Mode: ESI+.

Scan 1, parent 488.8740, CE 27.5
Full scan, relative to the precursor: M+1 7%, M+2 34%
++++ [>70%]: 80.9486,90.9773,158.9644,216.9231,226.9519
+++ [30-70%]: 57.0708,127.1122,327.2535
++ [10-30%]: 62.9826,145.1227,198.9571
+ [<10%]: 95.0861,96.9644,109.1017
Likely inorganic or metal-containing ion. Confidence 0.80. Retention 22.7 min.

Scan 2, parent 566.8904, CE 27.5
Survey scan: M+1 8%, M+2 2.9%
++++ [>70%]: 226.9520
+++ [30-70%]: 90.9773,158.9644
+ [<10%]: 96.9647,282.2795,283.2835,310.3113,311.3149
Likely salt cluster ion: C8O8F12Na5+. Confidence 0.82. Retention 22.5 min.

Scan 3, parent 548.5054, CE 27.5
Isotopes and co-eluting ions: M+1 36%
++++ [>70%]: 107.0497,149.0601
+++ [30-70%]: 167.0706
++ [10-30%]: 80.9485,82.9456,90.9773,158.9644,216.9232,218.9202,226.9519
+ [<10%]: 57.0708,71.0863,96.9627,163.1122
[M+NH4]+ of C35H62O3; probably Irganox 1076, CCCCCCCCCCCCCCCCCCOC(=O)CCc1cc(C(C)(C)C)c(O)c(C(C)(C)C)c1 or a near isomer. Class: Fatty Acyls. Confidence 0.81. Retention 22.5 min.
Structure candidates for C35H62O3 [M+NH4]+, most likely first: Irganox 1076, CCCCCCCCCCCCCCCCCCOC(=O)CCc1cc(C(C)(C)C)c(O)c(C(C)(C)C)c1 (0.81); something else (0.19)
Assigned peaks: 57.0708 C4H9+; 71.0863 C5H11+; 107.0497 C7H7O+; 149.0601 C9H9O2+; 163.1122 C11H15O+; 167.0706 C9H11O3+

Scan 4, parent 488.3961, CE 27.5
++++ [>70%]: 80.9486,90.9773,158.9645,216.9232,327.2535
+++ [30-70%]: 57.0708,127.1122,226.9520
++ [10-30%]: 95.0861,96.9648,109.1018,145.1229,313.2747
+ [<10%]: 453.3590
Ion formula probably C27H54NO6+. The spectrum may be mixed. Retention 22.5 min.

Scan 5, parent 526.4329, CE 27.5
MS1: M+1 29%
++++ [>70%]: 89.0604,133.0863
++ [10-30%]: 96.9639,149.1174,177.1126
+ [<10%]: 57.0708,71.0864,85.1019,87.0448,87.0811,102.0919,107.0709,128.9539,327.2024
C27H60NO8+; most likely C27H56O8 as [M+NH4]+. No structure assigned. Class: Organooxygen compounds. Confidence 0.89. Retention 22.5 min.
Structure candidates for C27H56O8 [M+NH4]+, most likely first: CCCCCCCCCCCCCOCCOCCOCCOCCOCCOCCOCCO (0.23); CC(C)CCCCCCCCCCOCCOCCOCCOCCOCCOCCOCCO (0.07); CCCCCCCCCCCC(C)OCCOCCOCCOCCOCCOCCOCCO (in silico) (0.04); something else (0.66)
Assigned peaks: 57.0708 C4H9+; 71.0864 C5H11+; 85.1019 C6H13+; 87.0448 C4H7O2+; 87.0811 C5H11O+; 107.0709 C4H11O3+; 149.1174 C7H17O3+; 327.2024 C14H31O8+

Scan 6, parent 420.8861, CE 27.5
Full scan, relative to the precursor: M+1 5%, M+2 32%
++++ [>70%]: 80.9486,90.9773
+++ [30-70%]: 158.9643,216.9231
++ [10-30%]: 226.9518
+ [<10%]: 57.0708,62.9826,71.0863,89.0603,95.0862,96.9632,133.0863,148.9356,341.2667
Likely inorganic or metal-containing ion. Confidence 0.80. Retention 22.6 min.

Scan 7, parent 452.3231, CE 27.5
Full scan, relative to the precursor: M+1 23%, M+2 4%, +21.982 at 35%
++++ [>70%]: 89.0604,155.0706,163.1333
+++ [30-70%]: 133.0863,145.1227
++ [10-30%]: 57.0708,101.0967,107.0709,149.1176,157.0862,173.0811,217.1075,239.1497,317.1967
[M+NH4]+ of C22H42O8, probably Bis[2-(2-butoxyethoxy)ethyl] hexandioate, CCCCOCCOCCOC(=O)CCCCC(=O)OCCOCCOCCCC. Confidence 0.72. Retention 22.5 min.
Structure candidates for C22H42O8 [M+NH4]+, most likely first: Bis[2-(2-butoxyethoxy)ethyl] hexandioate, CCCCOCCOCCOC(=O)CCCCC(=O)OCCOCCOCCCC (0.72); something else (0.28)
Assigned peaks: 57.0708 C4H9+; 89.0604 C4H9O2+; 101.0967 C6H13O+; 107.0709 C4H11O3+; 133.0863 C6H13O3+; 145.1227 C8H17O2+; 149.1176 C7H17O3+; 155.0706 C8H11O3+; 157.0862 C8H13O3+; 163.1333 C8H19O3+; 173.0811 C8H13O4+; 217.1075 C10H17O5+; 239.1497 C10H23O6+

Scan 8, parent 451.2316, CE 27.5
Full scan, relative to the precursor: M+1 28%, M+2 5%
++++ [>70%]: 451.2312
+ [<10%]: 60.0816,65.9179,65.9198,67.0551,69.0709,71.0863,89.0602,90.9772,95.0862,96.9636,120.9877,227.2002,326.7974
Composition C22H36NaO8+; not identified further. Another ion of the same compound would help confirm this. Retention 22.6 min.

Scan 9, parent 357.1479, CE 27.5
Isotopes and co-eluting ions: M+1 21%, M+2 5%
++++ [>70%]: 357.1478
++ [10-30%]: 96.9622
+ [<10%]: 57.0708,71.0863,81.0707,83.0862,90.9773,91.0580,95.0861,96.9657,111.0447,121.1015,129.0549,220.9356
Fragments with one fitting formula: 129.0549 C6H9O3+, 121.1015 C9H13+, 111.0447 C6H7O2+, 95.0861 C7H11+, 83.0862 C6H11+. Formula: undetermined. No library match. Retention 22.6 min.

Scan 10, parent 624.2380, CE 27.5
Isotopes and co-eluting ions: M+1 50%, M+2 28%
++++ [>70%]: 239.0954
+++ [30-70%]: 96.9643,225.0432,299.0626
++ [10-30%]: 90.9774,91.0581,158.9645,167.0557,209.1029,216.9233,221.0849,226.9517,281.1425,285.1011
Likely siloxane background ion. Confidence 0.95. Retention 22.5 min.

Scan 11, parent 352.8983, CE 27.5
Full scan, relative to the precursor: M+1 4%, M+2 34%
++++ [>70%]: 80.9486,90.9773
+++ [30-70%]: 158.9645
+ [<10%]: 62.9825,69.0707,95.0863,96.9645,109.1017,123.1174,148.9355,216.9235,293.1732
Likely inorganic or metal-containing ion. Confidence 0.80. Retention 22.6 min.

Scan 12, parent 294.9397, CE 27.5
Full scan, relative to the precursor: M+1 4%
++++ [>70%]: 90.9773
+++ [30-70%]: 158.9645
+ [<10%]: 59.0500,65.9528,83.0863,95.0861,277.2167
Likely inorganic or metal-containing ion. Confidence 0.80. Retention 22.5 min.

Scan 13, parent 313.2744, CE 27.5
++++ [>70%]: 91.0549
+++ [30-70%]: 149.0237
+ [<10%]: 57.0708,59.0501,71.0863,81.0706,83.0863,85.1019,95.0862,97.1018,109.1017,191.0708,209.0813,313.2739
A weak lead: MG 16:0, C19H38O4, [M+H-H2O]+. Confidence 0.56. The spectrum may be mixed. Retention 22.6 min.
Assigned peaks: 57.0708 C4H9+; 59.0501 C3H7O+; 71.0863 C5H11+; 81.0706 C6H9+; 85.1019 C6H13+; 91.0549 C7H7+; 95.0862 C7H11+; 313.2739 C19H37O3+ (precursor)

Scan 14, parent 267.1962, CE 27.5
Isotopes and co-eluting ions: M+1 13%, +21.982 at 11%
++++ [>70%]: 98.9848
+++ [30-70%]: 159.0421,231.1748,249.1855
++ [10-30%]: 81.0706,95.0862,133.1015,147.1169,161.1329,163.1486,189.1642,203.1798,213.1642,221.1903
Composition C16H27O3+; not identified further. Confidence 0.96. Retention 22.6 min.
Assigned peaks: 81.0706 C6H9+; 95.0862 C7H11+; 133.1015 C10H13+; 147.1169 C11H15+; 161.1329 C12H17+; 163.1486 C12H19+; 189.1642 C14H21+ loss of C2H6O3; 203.1798 C15H23+ loss of CH2O2 + H2O; 213.1642 C16H21+ loss of 3 H2O; 221.1903 C15H25O+ loss of CH2O2; 231.1748 C16H23O+ loss of 2 H2O; 249.1855 C16H25O2+ loss of H2O

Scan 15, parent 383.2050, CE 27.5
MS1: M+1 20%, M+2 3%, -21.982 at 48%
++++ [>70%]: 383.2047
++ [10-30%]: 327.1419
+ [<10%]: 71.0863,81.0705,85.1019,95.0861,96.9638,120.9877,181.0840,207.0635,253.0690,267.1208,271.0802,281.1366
[M+Na]+ of C18H32O7, probably Tributyl citrate, CCCCOC(=O)CC(O)(CC(=O)OCCCC)C(=O)OCCCC. Class: Carboxylic acids and derivatives. Confidence 0.88. Retention 22.5 min.
Structure candidates for C18H32O7 [M+Na]+, most likely first: Tributyl citrate, CCCCOC(=O)CC(O)(CC(=O)OCCCC)C(=O)OCCCC (0.88); tris(2-methylpropyl) 2-hydroxypropane-1,2,3-tricarboxylate, CC(C)COC(=O)CC(O)(CC(=O)OCC(C)C)C(=O)OCC(C)C (0.06); something else (0.06)
Assigned peaks: 71.0863 C5H11+; 81.0705 C6H9+; 85.1019 C6H13+; 95.0861 C7H11+; 181.0840 C8H14NaO3+; 207.0635 C9H12NaO4+; 253.0690 C10H14NaO6+; 267.1208 C12H20NaO5+; 271.0802 C10H16NaO7+; 281.1366 C13H22NaO5+; 327.1419 C14H24NaO7+ loss of C4H8; 383.2047 C18H32NaO7+ (precursor)

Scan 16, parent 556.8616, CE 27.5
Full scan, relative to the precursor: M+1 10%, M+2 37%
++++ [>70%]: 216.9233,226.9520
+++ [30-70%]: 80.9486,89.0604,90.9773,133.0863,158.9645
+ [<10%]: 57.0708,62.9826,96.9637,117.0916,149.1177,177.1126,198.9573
Likely inorganic or metal-containing ion. Confidence 0.80. Retention 22.5 min.

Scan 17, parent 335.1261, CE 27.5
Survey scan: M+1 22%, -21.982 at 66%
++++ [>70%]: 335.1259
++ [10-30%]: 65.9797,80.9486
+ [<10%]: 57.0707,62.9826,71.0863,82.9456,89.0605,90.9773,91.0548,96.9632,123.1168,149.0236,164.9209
Composition C19H20NaO4+; not identified further. Another ion of the same compound would help confirm this. Retention 22.6 min.

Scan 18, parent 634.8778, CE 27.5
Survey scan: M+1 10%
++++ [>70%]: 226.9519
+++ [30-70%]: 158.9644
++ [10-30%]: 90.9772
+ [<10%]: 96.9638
Likely inorganic or metal-containing ion. Confidence 0.80. Retention 22.5 min.

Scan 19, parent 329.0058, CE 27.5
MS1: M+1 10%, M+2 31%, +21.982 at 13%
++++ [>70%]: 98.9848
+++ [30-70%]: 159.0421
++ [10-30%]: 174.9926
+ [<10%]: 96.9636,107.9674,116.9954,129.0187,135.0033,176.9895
Ion formula probably C9H19Cl3O4P+. The selected precursor is its M+2 isotope peak. Retention 22.5 min.

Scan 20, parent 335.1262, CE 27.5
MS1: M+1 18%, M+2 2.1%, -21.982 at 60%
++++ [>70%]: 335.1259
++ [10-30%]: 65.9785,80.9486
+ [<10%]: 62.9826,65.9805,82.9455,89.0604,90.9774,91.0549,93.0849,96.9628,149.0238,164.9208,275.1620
Composition C19H20NaO4+; not identified further. Another ion of the same compound would help confirm this. Retention 22.4 min.

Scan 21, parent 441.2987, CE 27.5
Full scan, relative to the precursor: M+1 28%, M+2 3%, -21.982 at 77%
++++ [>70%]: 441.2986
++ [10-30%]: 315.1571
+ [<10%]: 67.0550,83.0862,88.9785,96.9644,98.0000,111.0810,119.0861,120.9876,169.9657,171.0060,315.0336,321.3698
[M+Na]+ of C26H42O4; a weak lead is Diisononyl phthalate, CC(C)CCCCCCOC(=O)c1ccccc1C(=O)OCCCCCCC(C)C or something close to it. Class: Benzene and substituted derivatives. A better scan would help confirm this. Confidence 0.67. Retention 22.6 min.
Structure candidates for C26H42O4 [M+Na]+, most likely first: Diisononyl phthalate, CC(C)CCCCCCOC(=O)c1ccccc1C(=O)OCCCCCCC(C)C (0.67); Dinonyl phthalate, CCCCCCCCCOC(=O)c1ccccc1C(=O)OCCCCCCCCC (0.08); Bis(3,5,5-trimethylhexyl) phthalate, CC(CCOC(=O)c1ccccc1C(=O)OCCC(C)CC(C)(C)C)CC(C)(C)C (0.04); something else (0.21)
Assigned peaks: 67.0550 C5H7+; 83.0862 C6H11+; 98.0000 C4H2O3+•; 111.0810 C7H11O+; 119.0861 C9H11+; 315.1571 C17H24NaO4+; 441.2986 C26H42NaO4+ (precursor)

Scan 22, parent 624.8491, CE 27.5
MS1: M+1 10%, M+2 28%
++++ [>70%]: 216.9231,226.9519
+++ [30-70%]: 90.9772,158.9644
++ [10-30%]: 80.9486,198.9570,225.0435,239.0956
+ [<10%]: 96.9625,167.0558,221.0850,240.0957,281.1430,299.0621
Likely inorganic or metal-containing ion. Confidence 0.80. Retention 22.5 min.

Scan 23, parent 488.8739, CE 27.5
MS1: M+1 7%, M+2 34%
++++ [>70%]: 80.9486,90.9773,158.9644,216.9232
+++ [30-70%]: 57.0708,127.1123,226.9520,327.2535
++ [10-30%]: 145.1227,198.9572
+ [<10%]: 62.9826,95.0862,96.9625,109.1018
Likely inorganic or metal-containing ion. Confidence 0.80. Retention 22.5 min.

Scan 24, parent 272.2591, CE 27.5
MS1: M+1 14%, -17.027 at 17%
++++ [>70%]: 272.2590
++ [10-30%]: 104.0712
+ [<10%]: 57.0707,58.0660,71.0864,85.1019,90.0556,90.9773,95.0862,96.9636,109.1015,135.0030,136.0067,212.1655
[M+H]+ of C16H33NO2; probably 2-(Dodecyldimethylammonio)acetate, CCCCCCCCCCCC[N+](C)(C)CC(=O)[O-] or a near isomer. Class: Carboxylic acids and derivatives. Confidence 0.70. Retention 22.6 min.
Structure candidates for C16H33NO2 [M+H]+, most likely first: 2-(Dodecyldimethylammonio)acetate, CCCCCCCCCCCC[N+](C)(C)CC(=O)[O-] (0.70); something else (0.30)
Assigned peaks: 57.0707 C4H9+; 58.0660 C3H8N+; 71.0864 C5H11+; 85.1019 C6H13+; 90.0556 C3H8NO2+; 95.0862 C7H11+; 104.0712 C4H10NO2+; 109.1015 C8H13+; 272.2590 C16H34NO2+ (precursor)

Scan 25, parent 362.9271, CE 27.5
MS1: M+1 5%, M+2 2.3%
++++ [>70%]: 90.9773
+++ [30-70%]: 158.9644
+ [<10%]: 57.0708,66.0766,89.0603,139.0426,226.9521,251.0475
Likely salt cluster ion: C5H5O10Na6+. Confidence 0.94. Retention 22.6 min.

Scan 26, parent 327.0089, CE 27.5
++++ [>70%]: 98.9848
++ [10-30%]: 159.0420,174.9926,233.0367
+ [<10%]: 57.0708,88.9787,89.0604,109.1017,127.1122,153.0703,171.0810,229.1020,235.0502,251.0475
Ion formula probably C9H19Cl3O4P+. The spectrum may be mixed. Retention 22.5 min.

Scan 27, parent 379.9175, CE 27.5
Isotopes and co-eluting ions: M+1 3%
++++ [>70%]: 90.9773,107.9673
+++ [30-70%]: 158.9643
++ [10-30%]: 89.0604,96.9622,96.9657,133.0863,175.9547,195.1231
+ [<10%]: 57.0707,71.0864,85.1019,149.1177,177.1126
Likely salt cluster ion: C4H4NO11Na6+. Confidence 0.87. Retention 22.6 min.

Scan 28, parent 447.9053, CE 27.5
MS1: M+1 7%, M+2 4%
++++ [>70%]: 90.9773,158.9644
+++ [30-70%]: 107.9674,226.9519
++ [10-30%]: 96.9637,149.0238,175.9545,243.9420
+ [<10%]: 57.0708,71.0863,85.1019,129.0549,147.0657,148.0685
Likely inorganic or metal-containing ion. Confidence 0.80. Retention 22.4 min.

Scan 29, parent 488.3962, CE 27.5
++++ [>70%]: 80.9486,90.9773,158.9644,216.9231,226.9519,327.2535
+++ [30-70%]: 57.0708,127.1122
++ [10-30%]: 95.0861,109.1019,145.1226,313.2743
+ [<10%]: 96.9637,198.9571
Composition C27H54NO6+; not identified further. Much of the strong signal is not assigned to this ion. The spectrum may be mixed. Retention 22.6 min.

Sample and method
Species: Homo sapiens
Acquired on: Thermo Q Exactive Orbitrap
Material: adipose tissue
Clinical group: healthy
Extract: acetonitrile phase (polar lipids)
Sample: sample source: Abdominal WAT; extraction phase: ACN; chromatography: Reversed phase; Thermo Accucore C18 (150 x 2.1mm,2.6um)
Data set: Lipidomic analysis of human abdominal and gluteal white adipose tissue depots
